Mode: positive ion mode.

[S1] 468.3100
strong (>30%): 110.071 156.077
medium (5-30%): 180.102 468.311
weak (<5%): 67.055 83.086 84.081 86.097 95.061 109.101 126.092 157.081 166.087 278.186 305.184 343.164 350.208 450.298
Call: Low-mass fragments fit 156.077 C6H10N3O2+, 110.071 C5H8N3+. Often a marker: 110.071 (histidine immonium); isomers are possible. No confident formula. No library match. RT = 178 s

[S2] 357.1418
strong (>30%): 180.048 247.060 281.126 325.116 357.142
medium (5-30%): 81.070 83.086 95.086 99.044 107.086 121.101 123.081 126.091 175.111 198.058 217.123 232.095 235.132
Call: Ion C17H22N2NaO5+, likely [M+Na]+ of C17H22N2O5; structure open. This ion alone may not settle the call. RT = 182 s.
Assigned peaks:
- 81.070 C6H9+
- 83.086 C6H11+
- 95.086 C7H11+
- 99.044 C5H7O2+
- 107.086 C8H11+
- 121.101 C9H13+
- 123.081 C8H11O+
- 126.091 C7H12NO+
- 175.111 C12H15O+ loss of C5H7N2NaO4
- 217.123 C14H17O2+ loss of C3H5N2NaO3
- 232.095 C11H15NNaO3+ loss of C6H7NO2
- 235.132 C14H19O3+ loss of C3H3N2NaO2
- 247.060 C13H11O5+ loss of C4H11N2Na
- 281.126 C15H18N2NaO2+ loss of C2H4O3
- 325.116 C16H18N2NaO4+ loss of CH4O
- 357.142 C17H22N2NaO5+ (precursor)

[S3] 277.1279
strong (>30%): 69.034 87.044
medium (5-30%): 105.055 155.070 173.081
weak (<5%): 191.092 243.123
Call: [M+H]+ of C12H20O7, probably 3R-[3R-(3R-Hydroxybutyryloxy)-butyryloxy)buteric acid, CC(O)CC(=O)OC(C)CC(=O)OC(C)CC(=O)O. Likely class: Carboxylic acids and derivatives. RT = 158 s.
Possible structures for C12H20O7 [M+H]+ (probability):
- 3R-[3R-(3R-Hydroxybutyryloxy)-butyryloxy)buteric acid, CC(O)CC(=O)OC(C)CC(=O)OC(C)CC(=O)O (75%)
- not listed (25%)
Assigned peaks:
- 69.034 C4H5O+
- 87.044 C4H7O2+ loss of C8H14O5
- 105.055 C4H9O3+ loss of C8H12O4
- 155.070 C8H11O3+ loss of C4H10O4
- 173.081 C8H13O4+ loss of C4H8O3

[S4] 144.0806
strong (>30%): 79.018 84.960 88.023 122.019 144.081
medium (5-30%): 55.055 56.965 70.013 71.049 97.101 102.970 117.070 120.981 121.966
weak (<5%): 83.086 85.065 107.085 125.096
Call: Best ion formula, uncertain: C10H10N+. This spectrum alone may not be enough to confirm it. Much of the strong signal is not assigned to this ion. RT = 170 s

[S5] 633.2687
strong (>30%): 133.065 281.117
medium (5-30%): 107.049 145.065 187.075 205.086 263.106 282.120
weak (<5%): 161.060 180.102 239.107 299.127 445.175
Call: Best ion formula, uncertain: C36H41O10+. This ion alone may not settle the call. RT = 167 s.
Assigned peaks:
- 107.049 C7H7O+
- 133.065 C9H9O+
- 145.065 C10H9O+
- 161.060 C10H9O2+
- 187.075 C12H11O2+
- 205.086 C12H13O3+
- 239.107 C16H15O2+
- 263.106 C18H15O2+
- 281.117 C18H17O3+

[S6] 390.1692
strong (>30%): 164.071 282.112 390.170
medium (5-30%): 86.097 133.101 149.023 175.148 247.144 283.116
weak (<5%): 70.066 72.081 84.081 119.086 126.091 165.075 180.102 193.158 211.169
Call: Tentative formulas, best first: C24H24NO4+ (89% of fragment height); C16H28N3O6S+ (100% of fragment height). The first would be C24H23NO4 as [M+H]+. If C24H24NO4+: peaks explained: 282.112 C17H16NO3+, 164.071 C9H10NO2+, 149.023 C8H5O3+, 133.101 C10H13+, 126.091 C7H12NO+, 119.086 C9H11+, 86.097 C5H12N+. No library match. RT = 159 s

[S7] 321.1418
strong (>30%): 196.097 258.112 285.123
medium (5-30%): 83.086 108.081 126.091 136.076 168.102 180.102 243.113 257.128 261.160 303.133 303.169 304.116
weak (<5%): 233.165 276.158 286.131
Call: Low-mass fragments fit 136.076 C8H10NO+, 126.091 C7H12NO+, 108.081 C7H10N+, 83.086 C6H11+. No confident formula. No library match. RT = 161 s

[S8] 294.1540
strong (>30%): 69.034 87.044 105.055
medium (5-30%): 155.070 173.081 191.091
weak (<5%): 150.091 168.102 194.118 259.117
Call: [M+NH4]+ of C12H20O7, probably 3R-[3R-(3R-Hydroxybutyryloxy)-butyryloxy)buteric acid, CC(O)CC(=O)OC(C)CC(=O)OC(C)CC(=O)O. RT = 158 s.
Possible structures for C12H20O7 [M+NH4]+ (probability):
- 3R-[3R-(3R-Hydroxybutyryloxy)-butyryloxy)buteric acid, CC(O)CC(=O)OC(C)CC(=O)OC(C)CC(=O)O (71%)
- 2-[3-(4-hydroxybutanoyloxy)butanoyloxy]butanoic acid, CCC(OC(=O)CC(C)OC(=O)CCCO)C(=O)O (4%)
- not listed (25%)
Assigned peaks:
- 69.034 C4H5O+
- 87.044 C4H7O2+
- 105.055 C4H9O3+ loss of C8H15NO4
- 155.070 C8H11O3+ loss of C4H13NO4
- 173.081 C8H13O4+ loss of C4H11NO3
- 191.091 C8H15O5+ loss of C4H9NO2

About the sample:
Sample origin: Homo sapiens
Acquired on: Q Exactive
Extract: ethanol-water (9:1)
Method: C18 positive ESI, Q Exactive
Material: feces
Clinical group: healthy
Title: Amerindians UrbanizationGradient
Tags: feces, urine, skin, urban
